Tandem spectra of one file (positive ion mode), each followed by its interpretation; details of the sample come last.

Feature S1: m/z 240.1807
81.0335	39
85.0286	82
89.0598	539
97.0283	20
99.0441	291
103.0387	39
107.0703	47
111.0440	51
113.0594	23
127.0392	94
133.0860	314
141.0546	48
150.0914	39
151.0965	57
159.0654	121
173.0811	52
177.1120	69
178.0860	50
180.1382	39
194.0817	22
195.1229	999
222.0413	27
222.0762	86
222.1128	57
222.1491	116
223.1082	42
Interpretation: Fragments with one fitting formula: 151.0965 C6H15O4+. No confident formula. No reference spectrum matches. Retention time: 87 s.

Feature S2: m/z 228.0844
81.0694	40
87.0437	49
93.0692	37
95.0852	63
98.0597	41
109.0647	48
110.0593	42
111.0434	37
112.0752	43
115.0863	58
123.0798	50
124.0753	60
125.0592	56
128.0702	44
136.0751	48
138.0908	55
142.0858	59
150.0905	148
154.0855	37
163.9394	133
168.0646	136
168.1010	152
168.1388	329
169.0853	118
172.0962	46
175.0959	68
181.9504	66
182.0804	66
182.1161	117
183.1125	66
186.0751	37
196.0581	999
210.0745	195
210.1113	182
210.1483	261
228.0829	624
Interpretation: Fragments with one fitting formula: 95.0852 C7H11+. No confident formula. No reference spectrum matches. Retention time: 81 s.

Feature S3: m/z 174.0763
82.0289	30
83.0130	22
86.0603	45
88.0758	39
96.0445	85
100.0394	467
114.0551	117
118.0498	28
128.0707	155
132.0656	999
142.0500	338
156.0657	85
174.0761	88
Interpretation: Fragments with one fitting formula: 156.0657 C7H10NO3+, 142.0500 C6H8NO3+, 132.0656 C5H10NO3+, 128.0707 C6H10NO2+, 114.0551 C5H8NO2+, 100.0394 C4H6NO2+, 96.0445 C5H6NO+. No confident formula. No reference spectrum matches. Retention time: 81 s.

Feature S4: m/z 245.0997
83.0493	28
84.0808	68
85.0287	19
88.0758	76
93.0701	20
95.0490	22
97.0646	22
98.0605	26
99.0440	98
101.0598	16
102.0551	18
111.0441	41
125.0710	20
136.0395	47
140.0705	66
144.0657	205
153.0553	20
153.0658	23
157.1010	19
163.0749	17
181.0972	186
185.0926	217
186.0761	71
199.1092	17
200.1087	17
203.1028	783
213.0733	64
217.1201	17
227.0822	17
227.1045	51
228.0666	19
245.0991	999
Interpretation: Fragments with one fitting formula: 140.0705 C7H10NO2+, 88.0758 C4H10NO+, 84.0808 C5H10N+. No confident formula. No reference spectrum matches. Retention time: 83 s.

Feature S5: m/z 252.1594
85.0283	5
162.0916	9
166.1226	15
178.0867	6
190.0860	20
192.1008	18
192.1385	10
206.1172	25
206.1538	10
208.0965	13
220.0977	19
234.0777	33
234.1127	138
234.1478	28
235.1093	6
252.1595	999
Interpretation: Fragments with one fitting formula: 166.1226 C10H16NO+. No confident formula. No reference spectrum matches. Retention time: 82 s.

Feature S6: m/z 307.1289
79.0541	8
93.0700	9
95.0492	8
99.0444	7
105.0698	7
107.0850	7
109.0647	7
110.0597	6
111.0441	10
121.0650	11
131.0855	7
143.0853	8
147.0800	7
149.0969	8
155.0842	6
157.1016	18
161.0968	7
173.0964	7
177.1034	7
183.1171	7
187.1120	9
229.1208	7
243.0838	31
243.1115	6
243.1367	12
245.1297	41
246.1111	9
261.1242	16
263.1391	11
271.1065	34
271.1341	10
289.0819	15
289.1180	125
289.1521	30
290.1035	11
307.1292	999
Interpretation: Fragments with one fitting formula: 157.1016 C12H13+, 143.0853 C11H11+, 131.0855 C10H11+, 121.0650 C8H9O+, 111.0441 C6H7O2+, 110.0597 C6H8NO+, 109.0647 C7H9O+, 105.0698 C8H9+, 99.0444 C5H7O2+, 95.0492 C6H7O+, 93.0700 C7H9+, 79.0541 C6H7+. No confident formula. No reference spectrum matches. Retention time: 100 s.

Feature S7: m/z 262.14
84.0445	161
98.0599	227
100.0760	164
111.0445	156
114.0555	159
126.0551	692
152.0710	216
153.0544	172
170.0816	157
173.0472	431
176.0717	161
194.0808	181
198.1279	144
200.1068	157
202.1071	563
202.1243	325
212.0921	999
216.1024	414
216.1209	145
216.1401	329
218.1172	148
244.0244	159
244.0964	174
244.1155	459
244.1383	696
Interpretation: Fragments with one fitting formula: 170.0816 C8H12NO3+, 153.0544 C8H9O3+, 152.0710 C8H10NO2+, 126.0551 C6H8NO2+, 114.0555 C5H8NO2+, 111.0445 C6H7O2+, 100.0760 C5H10NO+, 98.0599 C5H8NO+, 84.0445 C4H6NO+. Possible markers: 84.0445 (glutamate or glutamine fragment). No confident formula. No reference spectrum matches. Retention time: 85 s.

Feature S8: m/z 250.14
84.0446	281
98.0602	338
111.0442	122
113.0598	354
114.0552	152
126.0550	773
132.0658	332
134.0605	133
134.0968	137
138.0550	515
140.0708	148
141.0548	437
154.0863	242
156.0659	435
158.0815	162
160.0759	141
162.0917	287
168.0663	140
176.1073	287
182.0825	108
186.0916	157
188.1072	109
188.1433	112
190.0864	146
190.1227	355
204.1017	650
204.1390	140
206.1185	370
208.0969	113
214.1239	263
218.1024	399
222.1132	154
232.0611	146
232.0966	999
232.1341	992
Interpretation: Fragments with one fitting formula: 158.0815 C7H12NO3+, 156.0659 C7H10NO3+, 154.0863 C8H12NO2+, 141.0548 C7H9O3+, 140.0708 C7H10NO2+, 132.0658 C5H10NO3+, 126.0550 C6H8NO2+, 114.0552 C5H8NO2+, 113.0598 C6H9O2+, 111.0442 C6H7O2+, 98.0602 C5H8NO+, 84.0446 C4H6NO+. Possible markers: 84.0446 (glutamate or glutamine fragment). No confident formula. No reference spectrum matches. Retention time: 85 s.

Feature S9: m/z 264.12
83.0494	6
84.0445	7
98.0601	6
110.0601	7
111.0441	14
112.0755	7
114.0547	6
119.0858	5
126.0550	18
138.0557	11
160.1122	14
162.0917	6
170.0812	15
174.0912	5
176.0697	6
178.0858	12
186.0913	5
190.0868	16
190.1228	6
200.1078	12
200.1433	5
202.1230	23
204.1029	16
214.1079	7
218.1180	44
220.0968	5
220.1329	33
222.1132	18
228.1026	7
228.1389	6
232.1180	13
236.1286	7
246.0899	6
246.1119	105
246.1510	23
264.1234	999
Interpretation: Fragments with one fitting formula: 170.0812 C8H12NO3+, 126.0550 C6H8NO2+, 119.0858 C9H11+, 114.0547 C5H8NO2+, 112.0755 C6H10NO+, 111.0441 C6H7O2+, 110.0601 C6H8NO+, 98.0601 C5H8NO+, 84.0445 C4H6NO+, 83.0494 C5H7O+. No confident formula. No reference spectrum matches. Retention time: 101 s.

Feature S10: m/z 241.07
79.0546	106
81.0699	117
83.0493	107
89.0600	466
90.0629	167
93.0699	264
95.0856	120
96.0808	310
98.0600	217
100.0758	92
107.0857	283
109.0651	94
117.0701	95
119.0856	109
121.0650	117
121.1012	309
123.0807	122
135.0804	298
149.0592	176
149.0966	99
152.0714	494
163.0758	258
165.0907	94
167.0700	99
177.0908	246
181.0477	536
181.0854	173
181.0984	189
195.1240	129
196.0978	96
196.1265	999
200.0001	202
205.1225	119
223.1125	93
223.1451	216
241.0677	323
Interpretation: Fragments with one fitting formula: 135.0804 C9H11O+, 123.0807 C8H11O+, 121.0650 C8H9O+, 117.0701 C9H9+, 109.0651 C7H9O+, 107.0857 C8H11+, 98.0600 C5H8NO+, 95.0856 C7H11+, 93.0699 C7H9+, 89.0600 C4H9O2+, 83.0493 C5H7O+, 81.0699 C6H9+, 79.0546 C6H7+. Possible markers: 89.0600 (polyethylene glycol unit). No confident formula. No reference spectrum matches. Retention time: 89 s.

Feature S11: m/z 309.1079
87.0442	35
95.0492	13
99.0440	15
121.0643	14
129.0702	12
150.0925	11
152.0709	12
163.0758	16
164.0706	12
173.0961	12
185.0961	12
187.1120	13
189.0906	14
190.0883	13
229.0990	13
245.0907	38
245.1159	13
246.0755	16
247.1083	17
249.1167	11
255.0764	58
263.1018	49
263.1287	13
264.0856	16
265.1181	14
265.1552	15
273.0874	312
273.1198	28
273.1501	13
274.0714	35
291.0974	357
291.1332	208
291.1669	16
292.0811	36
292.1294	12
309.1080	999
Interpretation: Fragments with one fitting formula: 87.0442 C4H7O2+. No confident formula. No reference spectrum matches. Retention time: 84 s.

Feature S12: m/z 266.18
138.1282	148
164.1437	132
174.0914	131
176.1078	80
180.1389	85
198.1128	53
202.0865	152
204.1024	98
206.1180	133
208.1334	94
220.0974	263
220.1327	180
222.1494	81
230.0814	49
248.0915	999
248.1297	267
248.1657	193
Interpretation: No confident formula. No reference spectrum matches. Retention time: 95 s.

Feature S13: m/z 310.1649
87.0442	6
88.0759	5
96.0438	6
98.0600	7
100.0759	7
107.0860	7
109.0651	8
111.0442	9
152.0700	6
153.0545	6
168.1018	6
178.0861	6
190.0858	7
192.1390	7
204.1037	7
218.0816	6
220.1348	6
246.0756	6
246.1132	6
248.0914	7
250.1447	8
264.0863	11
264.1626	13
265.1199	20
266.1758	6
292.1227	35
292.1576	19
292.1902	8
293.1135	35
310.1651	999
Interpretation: Fragments with one fitting formula: 153.0545 C8H9O3+, 111.0442 C6H7O2+, 109.0651 C7H9O+, 107.0860 C8H11+, 100.0759 C5H10NO+, 98.0600 C5H8NO+, 88.0759 C4H10NO+, 87.0442 C4H7O2+. No confident formula. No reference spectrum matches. Retention time: 96 s.

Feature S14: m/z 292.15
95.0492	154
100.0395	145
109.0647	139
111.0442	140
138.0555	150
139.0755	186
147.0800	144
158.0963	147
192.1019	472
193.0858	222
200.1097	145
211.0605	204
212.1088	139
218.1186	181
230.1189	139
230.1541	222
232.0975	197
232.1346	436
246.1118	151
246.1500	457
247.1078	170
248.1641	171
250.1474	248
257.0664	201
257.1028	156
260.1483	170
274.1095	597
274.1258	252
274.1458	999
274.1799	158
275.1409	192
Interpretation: Fragments with one fitting formula: 111.0442 C6H7O2+, 109.0647 C7H9O+, 100.0395 C4H6NO2+, 95.0492 C6H7O+. No confident formula. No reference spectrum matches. Retention time: 100 s.

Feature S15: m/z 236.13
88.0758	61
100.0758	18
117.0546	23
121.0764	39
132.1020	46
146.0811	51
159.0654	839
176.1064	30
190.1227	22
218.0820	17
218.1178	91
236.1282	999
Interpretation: Fragments with one fitting formula: 146.0811 C6H12NO3+, 132.1020 C6H14NO2+, 88.0758 C4H10NO+. No confident formula. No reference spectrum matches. Retention time: 94 s.

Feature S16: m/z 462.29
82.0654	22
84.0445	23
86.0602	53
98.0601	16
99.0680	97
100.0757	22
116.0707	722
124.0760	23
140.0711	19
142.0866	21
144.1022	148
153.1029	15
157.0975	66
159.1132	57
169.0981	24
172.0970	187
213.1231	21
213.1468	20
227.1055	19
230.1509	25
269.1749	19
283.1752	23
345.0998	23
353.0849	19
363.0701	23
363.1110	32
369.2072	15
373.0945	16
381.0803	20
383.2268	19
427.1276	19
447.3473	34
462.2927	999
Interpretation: Fragments with one fitting formula: 172.0970 C8H14NO3+, 159.1132 C7H15N2O2+, 157.0975 C7H13N2O2+, 144.1022 C7H14NO2+, 116.0707 C5H10NO2+, 86.0602 C4H8NO+. No confident formula. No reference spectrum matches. Retention time: 99 s.

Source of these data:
Source given for the study: environmental samples
Mass spectrometer: Q Exactive
Study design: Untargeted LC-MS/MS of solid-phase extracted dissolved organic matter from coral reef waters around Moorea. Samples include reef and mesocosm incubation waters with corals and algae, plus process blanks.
Extract: solid-phase extraction (PPL)
Material: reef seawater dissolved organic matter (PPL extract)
Setting: coral reef, Moorea
Data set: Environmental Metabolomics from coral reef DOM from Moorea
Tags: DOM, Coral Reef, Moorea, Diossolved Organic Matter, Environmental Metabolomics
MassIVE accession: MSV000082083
